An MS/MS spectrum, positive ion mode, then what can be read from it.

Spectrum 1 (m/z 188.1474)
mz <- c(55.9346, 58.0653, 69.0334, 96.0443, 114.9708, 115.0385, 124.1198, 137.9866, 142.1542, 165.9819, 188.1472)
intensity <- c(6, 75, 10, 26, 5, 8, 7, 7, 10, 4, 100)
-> Small ions: 58.0653 C3H8N+.
